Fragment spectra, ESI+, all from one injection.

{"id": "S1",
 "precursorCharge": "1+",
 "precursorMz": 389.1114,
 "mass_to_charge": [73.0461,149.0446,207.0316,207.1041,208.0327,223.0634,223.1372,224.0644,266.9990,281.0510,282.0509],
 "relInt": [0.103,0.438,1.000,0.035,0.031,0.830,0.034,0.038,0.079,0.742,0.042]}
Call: Likely siloxane background ion. (p = 0.95). Retention 3.5 min.

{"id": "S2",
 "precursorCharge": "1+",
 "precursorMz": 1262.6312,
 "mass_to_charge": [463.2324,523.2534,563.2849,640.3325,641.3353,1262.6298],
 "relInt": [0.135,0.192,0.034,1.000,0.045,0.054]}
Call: Best ion formula, uncertain: C64H96NO24+. Another ion of the same compound would help confirm this. Some main peaks are unassigned, so the spectrum may be mixed. Retention 3.6 min.

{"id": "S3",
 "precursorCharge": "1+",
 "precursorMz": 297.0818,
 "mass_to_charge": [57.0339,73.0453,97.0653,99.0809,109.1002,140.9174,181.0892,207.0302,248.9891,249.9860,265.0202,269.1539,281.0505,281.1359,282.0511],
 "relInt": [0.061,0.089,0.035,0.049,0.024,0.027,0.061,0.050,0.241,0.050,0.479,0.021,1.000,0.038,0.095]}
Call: Likely siloxane background ion. (p = 0.95). Retention 3.5 min.

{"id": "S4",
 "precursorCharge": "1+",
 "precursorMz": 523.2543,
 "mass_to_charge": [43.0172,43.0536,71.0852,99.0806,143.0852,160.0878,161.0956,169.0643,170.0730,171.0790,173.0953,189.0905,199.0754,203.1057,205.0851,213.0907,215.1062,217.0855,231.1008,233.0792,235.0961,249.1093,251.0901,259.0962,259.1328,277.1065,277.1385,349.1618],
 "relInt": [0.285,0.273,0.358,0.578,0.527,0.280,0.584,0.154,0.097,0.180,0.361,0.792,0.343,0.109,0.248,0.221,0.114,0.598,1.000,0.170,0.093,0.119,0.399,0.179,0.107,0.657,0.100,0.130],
 "ann": ["C2H3O+","C3H7+","C5H11+","C6H11O+","C11H11+","C11H12O+•","C11H13O+","C12H9O+","","C12H11O+","C12H13O+","C12H13O2+","C13H11O2+","C13H15O2+","C12H13O3+","C14H13O2+","C14H15O2+","C13H13O3+","C14H15O3+","C13H13O4+","C13H15O4+","","C13H15O5+","C15H15O4+","C16H19O3+","C15H17O5+","","C19H25O6+"]}
Call: Best ion formula, uncertain: C27H39O10+. (p = 0.72). Retention 3.6 min.

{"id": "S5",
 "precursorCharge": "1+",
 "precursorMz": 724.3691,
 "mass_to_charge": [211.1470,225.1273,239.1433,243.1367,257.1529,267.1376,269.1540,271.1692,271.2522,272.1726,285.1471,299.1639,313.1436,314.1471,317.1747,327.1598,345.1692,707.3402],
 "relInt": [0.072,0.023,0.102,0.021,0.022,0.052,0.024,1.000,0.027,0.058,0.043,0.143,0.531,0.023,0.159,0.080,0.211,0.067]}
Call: Not annotated. Retention 3.7 min.

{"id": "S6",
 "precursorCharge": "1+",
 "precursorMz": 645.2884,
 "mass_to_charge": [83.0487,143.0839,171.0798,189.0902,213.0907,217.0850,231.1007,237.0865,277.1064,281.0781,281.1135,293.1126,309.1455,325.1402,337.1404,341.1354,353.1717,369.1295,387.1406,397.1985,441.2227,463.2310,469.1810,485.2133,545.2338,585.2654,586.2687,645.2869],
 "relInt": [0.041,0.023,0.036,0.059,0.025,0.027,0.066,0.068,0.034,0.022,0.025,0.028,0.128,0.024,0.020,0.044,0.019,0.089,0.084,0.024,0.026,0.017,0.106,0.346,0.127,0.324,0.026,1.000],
 "ann": ["C5H7O+","","C12H11O+","C12H13O2+","C14H13O2+","C13H13O3+","C14H15O3+","C14H14NaO2+","C15H17O5+","","C16H18NaO3+","C17H18NaO3+","","","","","","","","","","","C24H30NaO8+","","","C30H42NaO10+ loss of C2H4O2","","C32H46NaO12+ precursor"]}
Call: Ion C32H46NaO12+, likely [M+Na]+ of C32H46O12; structure open. Class: Carboxylic acids and derivatives. (p = 0.85). Retention 3.6 min.
Chance of each structure for C32H46O12 [M+Na]+: thapsigargicin, CC=C(C)C(=O)OC1C(C)=C2C(C1OC(=O)CCCCC)C(C)(OC(C)=O)CC(OC(=O)CCC)C1(O)C2OC(=O)C1(C)O (0.43); CC=C(C)C(=O)OC1C(C)=C2C(C1OC(=O)CCCCCCC)C(C)(OC(C)=O)CC(OC(C)=O)C1(O)C2OC(=O)C1(C)O (0.08); CC=C(C)C(=O)OC1C(C)=C2C(C1OC(=O)CCCC)C(C)(OC(C)=O)CC(OC(=O)C(C)CC)C1(O)C2OC(=O)C1(C)O (0.05); other (0.44)

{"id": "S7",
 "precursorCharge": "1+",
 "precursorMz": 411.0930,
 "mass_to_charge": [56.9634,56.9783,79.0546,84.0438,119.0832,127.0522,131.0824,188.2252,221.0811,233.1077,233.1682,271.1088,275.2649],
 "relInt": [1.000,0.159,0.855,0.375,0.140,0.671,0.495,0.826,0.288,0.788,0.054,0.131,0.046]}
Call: Likely siloxane background ion. This scan alone may not settle the call. (p = 0.93). Retention 3.5 min.

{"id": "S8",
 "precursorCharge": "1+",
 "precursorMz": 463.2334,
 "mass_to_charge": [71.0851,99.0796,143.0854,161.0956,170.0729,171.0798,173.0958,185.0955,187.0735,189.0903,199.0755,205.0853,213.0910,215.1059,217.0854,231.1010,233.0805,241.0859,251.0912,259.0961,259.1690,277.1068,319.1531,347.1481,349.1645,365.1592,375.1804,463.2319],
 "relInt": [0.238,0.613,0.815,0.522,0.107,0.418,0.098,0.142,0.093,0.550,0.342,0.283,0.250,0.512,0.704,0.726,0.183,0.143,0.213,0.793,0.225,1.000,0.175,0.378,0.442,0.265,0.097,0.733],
 "ann": ["C5H11+","C6H11O+","C11H11+","C11H13O+","C12H10O+•","C12H11O+","C12H13O+","C13H13O+","C12H11O2+","C12H13O2+","C13H11O2+","C12H13O3+","C14H13O2+","C14H15O2+","C13H13O3+","C14H15O3+","C13H13O4+","C15H13O3+","C13H15O5+","C15H15O4+","C17H23O2+","C15H17O5+","C18H23O5+","C19H23O6+","C19H25O6+","C19H25O7+ loss of C6H10O","C21H27O6+ loss of C4H8O2","C25H35O8+ precursor"]}
Call: Best ion formula, uncertain: C25H35O8+. This scan alone may not settle the call. (p = 0.79). Retention 3.5 min.

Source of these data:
Source: Thapsia garganica
Preparation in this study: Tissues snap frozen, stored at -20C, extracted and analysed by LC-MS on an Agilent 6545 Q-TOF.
Data set: Thapsia Chemical Defense
Repository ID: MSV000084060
